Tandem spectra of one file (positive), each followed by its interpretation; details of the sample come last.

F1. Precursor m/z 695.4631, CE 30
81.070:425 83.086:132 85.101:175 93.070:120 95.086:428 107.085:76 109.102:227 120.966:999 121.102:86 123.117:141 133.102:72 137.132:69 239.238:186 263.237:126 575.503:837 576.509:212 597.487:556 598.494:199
Ion formula C37H69NaO8P+; adduct and structure open. Class: Glycerophospholipids. RT 6.1 min.
Peaks:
  81.070 C6H9+
  83.086 C6H11+
  85.101 C6H13+
  93.070 C7H9+
  95.086 C7H11+
  107.085 C8H11+
  109.102 C8H13+
  121.102 C9H13+
  123.117 C9H15+
  133.102 C10H13+
  137.132 C10H17+
  239.238 C16H31O+
  263.237 C18H31O+
  575.503 C35H68NaO4+
  597.487 C37H66NaO4+
  598.494 C37H67NaO4+•

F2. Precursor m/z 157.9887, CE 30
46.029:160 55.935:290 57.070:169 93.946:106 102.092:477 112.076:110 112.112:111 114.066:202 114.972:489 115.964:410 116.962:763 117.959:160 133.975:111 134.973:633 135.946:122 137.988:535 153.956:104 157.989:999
Reads as inorganic or metal-containing ion. RT 6.1 min.

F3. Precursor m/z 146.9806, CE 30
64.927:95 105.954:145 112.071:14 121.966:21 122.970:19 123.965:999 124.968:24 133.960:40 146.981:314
Likely magnesium adduct ion: MgC2H4N2O2Cl+. RT 6.1 min.

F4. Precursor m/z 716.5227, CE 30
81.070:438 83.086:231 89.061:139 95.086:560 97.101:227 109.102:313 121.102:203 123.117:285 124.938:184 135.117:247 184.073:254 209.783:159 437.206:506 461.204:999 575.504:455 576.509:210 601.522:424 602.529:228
Best ion formula, uncertain: C39H75NO8P+. Class: Glycerophospholipids. RT 6.1 min.
Peaks:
  81.070 C6H9+
  83.086 C6H11+
  95.086 C7H11+
  97.101 C7H13+
  109.102 C8H13+
  121.102 C9H13+
  123.117 C9H15+
  135.117 C10H15+
  184.073 C5H15NO4P+
  575.504 C37H67O4+
  602.529 C35H73NO4P+

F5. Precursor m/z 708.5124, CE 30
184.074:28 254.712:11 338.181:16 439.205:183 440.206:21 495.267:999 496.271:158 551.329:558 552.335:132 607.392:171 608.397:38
Ranked ion formulas (unconfirmed): C44H71NO4P+ (score 0.37, explains 67%). RT 6.1 min.

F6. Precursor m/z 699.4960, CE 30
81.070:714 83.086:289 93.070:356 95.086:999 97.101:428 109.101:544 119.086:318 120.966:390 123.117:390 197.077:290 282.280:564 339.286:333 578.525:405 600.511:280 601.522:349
Best ion formula, uncertain: C39H72O8P+. Another ion of the same compound would help confirm this. RT 6.1 min.
Peaks:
  81.070 C6H9+
  83.086 C6H11+
  93.070 C7H9+
  95.086 C7H11+
  97.101 C7H13+
  109.101 C8H13+
  119.086 C9H11+
  123.117 C9H15+
  600.511 C39H68O4+•
  601.522 C39H69O4+

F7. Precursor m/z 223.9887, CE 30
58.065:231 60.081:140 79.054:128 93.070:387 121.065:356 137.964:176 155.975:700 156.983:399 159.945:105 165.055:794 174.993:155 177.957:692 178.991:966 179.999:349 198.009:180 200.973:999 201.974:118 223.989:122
Reads as inorganic or metal-containing ion. This scan alone may not settle the call. RT 6.1 min.

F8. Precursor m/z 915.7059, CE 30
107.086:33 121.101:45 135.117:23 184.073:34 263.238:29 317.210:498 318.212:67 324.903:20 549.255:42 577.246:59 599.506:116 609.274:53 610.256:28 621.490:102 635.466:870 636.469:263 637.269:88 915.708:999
Best ion formula, uncertain: C57H96NaO7+. RT 6.1 min.
Peaks:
  121.101 C9H13+
  317.210 C18H30NaO3+
  599.506 C39H67O4+
  621.490 C41H65O4+
  635.466 C39H64NaO5+
  915.708 precursor

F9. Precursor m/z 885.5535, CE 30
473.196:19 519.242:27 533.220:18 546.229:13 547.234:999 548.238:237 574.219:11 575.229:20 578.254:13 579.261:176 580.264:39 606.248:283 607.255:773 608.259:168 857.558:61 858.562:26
Tentatively Pheophytin-b, C=Cc1c(C)c2cc3nc(c4c5[nH]c(cc6nc(cc1[nH]2)C(C=O)=C6CC)c(C)c5C(=O)C4C(=O)OC)C(CCC(=O)OCC=C(C)CCCC(C)CCCC(C)CCCC(C)C)C3C or a related isomer (C55H72N4O6, [M+H]+). Class: Tetrapyrroles and derivatives. RT 6.0 min.
Peaks:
  547.234 C33H31N4O4+
  579.261 C34H35N4O5+
  606.248 C35H34N4O6+•
  607.255 C35H35N4O6+
  857.558 C54H73N4O5+
Structure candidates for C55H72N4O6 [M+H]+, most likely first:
  Pheophytin-b, C=Cc1c(C)c2cc3nc(c4c5[nH]c(cc6nc(cc1[nH]2)C(C=O)=C6CC)c(C)c5C(=O)C4C(=O)OC)C(CCC(=O)OCC=C(C)CCCC(C)CCCC(C)CCCC(C)C)C3C (65%)
  not listed (35%)

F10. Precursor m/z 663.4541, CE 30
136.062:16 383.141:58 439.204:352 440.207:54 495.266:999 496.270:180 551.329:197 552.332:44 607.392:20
Likely Tris(2,4-di-tert-butylphenyl)phosphate, CC(C)(C)c1ccc(OP(=O)(Oc2ccc(C(C)(C)C)cc2C(C)(C)C)Oc2ccc(C(C)(C)C)cc2C(C)(C)C)c(C(C)(C)C)c1 (C42H63O4P, [M+H]+). Class: Organic phosphoric acids and derivatives. RT 6.1 min.
Peaks:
  383.141 C22H24O4P+
  439.204 C26H32O4P+
  495.266 C30H40O4P+
  551.329 C34H48O4P+
Structure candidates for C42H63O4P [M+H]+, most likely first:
  Tris(2,4-di-tert-butylphenyl)phosphate, CC(C)(C)c1ccc(OP(=O)(Oc2ccc(C(C)(C)C)cc2C(C)(C)C)Oc2ccc(C(C)(C)C)cc2C(C)(C)C)c(C(C)(C)C)c1 (83%)
  not listed (17%)

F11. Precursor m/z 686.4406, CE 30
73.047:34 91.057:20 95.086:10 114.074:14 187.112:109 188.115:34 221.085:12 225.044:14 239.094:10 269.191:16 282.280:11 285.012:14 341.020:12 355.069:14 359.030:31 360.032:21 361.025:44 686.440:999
Small ions: 95.086 C7H11+. RT 6.1 min.

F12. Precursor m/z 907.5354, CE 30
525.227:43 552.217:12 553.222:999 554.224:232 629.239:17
Best ion formula, uncertain: C55H72N4NaO6+. RT 6.0 min.
Peaks:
  553.222 C33H30N4NaO3+
Structure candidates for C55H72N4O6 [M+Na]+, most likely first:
  Pheophytin-b, C=Cc1c(C)c2cc3nc(c4c5[nH]c(cc6nc(cc1[nH]2)C(C=O)=C6CC)c(C)c5C(=O)C4C(=O)OC)C(CCC(=O)OCC=C(C)CCCC(C)CCCC(C)CCCC(C)C)C3C (13%)
  not listed (87%)

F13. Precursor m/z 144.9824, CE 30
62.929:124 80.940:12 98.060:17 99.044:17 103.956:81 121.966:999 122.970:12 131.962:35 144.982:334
Reads as inorganic or metal-containing ion. RT 6.0 min.

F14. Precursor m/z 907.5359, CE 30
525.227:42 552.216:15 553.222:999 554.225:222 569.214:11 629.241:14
Best ion formula, uncertain: C55H72N4NaO6+. RT 6.1 min.
Peaks:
  553.222 C33H30N4NaO3+
Structure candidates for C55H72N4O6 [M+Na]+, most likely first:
  Pheophytin-b, C=Cc1c(C)c2cc3nc(c4c5[nH]c(cc6nc(cc1[nH]2)C(C=O)=C6CC)c(C)c5C(=O)C4C(=O)OC)C(CCC(=O)OCC=C(C)CCCC(C)CCCC(C)CCCC(C)C)C3C (13%)
  not listed (87%)

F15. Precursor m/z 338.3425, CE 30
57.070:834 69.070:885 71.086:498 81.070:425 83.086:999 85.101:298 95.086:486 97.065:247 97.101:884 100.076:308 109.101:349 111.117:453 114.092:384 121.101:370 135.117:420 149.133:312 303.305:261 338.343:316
C22H44NO+; most likely C22H43NO as [M+H]+. No structure assigned. Class: Fatty Acyls. RT 6.1 min.
Peaks:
  57.070 C4H9+
  69.070 C5H9+
  71.086 C5H11+
  81.070 C6H9+
  83.086 C6H11+
  85.101 C6H13+
  95.086 C7H11+
  97.065 C6H9O+
  97.101 C7H13+
  100.076 C5H10NO+
  109.101 C8H13+
  111.117 C8H15+
  114.092 C6H12NO+
  121.101 C9H13+
  135.117 C10H15+
  149.133 C11H17+
  303.305 C22H39+
  338.343 precursor

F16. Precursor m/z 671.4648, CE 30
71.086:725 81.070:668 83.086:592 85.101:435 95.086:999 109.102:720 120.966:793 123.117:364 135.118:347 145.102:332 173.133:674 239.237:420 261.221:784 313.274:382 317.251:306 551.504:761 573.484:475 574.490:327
C37H68O8P+; most likely C37H67O8P as [M+H]+. No structure assigned. Class: Glycerophospholipids. RT 6.0 min.
Peaks:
  71.086 C5H11+
  81.070 C6H9+
  83.086 C6H11+
  85.101 C6H13+
  95.086 C7H11+
  109.102 C8H13+
  123.117 C9H15+
  135.118 C10H15+
  145.102 C11H13+
  173.133 C13H17+
  239.237 C16H31O+
  261.221 C18H29O+
  313.274 C19H37O3+
  551.504 C35H67O4+

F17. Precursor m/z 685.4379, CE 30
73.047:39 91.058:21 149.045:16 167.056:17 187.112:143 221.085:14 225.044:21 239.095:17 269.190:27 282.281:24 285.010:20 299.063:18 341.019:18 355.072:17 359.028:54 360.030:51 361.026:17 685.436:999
Reads as siloxane background ion. RT 6.1 min.

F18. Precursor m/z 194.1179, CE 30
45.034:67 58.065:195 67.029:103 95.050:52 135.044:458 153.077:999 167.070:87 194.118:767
Neutral losses: C3H9N to 135.044. Small ions: 153.077 C6H9N4O+, 58.065 C3H8N+, 45.034 C2H5O+. RT 6.1 min.

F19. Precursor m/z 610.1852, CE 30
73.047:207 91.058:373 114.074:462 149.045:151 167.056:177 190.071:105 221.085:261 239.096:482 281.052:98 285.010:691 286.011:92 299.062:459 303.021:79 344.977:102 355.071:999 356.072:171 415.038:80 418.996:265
Reads as siloxane background ion. RT 6.1 min.

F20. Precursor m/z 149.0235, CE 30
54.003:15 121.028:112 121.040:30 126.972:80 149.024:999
Ion formula C8H5O3+; adduct and structure open. Possibly formed in the source. RT 6.0 min.

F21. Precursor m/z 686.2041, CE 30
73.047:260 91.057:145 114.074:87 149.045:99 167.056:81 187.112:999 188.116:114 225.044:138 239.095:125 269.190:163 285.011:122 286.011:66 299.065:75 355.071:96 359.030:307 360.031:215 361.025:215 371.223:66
Reads as siloxane background ion. The spectrum may be mixed. RT 6.1 min.

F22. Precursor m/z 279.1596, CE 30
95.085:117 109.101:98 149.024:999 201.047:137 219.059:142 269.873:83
[M+H]+ of C16H22O4; probably Dibutyl phthalate, CCCCOC(=O)c1ccccc1C(=O)OCCCC or a near isomer. Class: Benzene and substituted derivatives. RT 6.1 min.
Peaks:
  95.085 C7H11+
  109.101 C8H13+
  149.024 C8H5O3+
Structure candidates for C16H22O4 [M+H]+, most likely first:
  Dibutyl phthalate, CCCCOC(=O)c1ccccc1C(=O)OCCCC (79%)
  Diisobutyl phthalate, CC(C)COC(=O)c1ccccc1C(=O)OCC(C)C (6%)
  not listed (15%)

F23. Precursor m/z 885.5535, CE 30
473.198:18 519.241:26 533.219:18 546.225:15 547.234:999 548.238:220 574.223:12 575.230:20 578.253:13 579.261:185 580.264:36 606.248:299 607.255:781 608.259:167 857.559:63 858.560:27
Tentatively Pheophytin-b, C=Cc1c(C)c2cc3nc(c4c5[nH]c(cc6nc(cc1[nH]2)C(C=O)=C6CC)c(C)c5C(=O)C4C(=O)OC)C(CCC(=O)OCC=C(C)CCCC(C)CCCC(C)CCCC(C)C)C3C or a related isomer (C55H72N4O6, [M+H]+). Class: Tetrapyrroles and derivatives. RT 6.1 min.
Peaks:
  547.234 C33H31N4O4+
  579.261 C34H35N4O5+
  606.248 C35H34N4O6+•
  607.255 C35H35N4O6+
  857.559 C54H73N4O5+
Structure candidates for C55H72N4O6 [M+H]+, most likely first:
  Pheophytin-b, C=Cc1c(C)c2cc3nc(c4c5[nH]c(cc6nc(cc1[nH]2)C(C=O)=C6CC)c(C)c5C(=O)C4C(=O)OC)C(CCC(=O)OCC=C(C)CCCC(C)CCCC(C)CCCC(C)C)C3C (65%)
  not listed (35%)

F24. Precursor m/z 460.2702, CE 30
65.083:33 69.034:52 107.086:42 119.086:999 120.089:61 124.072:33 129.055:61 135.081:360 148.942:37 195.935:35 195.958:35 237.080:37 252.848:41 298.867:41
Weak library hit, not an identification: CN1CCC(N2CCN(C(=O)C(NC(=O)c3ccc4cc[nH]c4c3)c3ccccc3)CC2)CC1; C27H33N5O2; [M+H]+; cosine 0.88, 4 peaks. Small ions: 135.081 C9H11O+, 129.055 C6H9O3+, 119.086 C9H11+, 69.034 C4H5O+. RT 6.0 min.

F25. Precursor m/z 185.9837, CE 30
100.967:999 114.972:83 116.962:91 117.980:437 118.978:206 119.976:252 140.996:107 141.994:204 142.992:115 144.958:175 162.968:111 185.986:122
Reads as inorganic or metal-containing ion. RT 6.1 min.

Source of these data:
Mass spectrometer: Thermo Orbitrap Exploris 120
Run details: strain: isolate B61; treatment: psychrophilic isolate inoculated, 6.5 C for 10 days; material: sterilized milk culture; method: positive ion mode; group: psychrophile; chromatography: Reversed phase; ACQUITY UPLC HSS T3 (150 x 2.1mm,1.8um)
Dataset: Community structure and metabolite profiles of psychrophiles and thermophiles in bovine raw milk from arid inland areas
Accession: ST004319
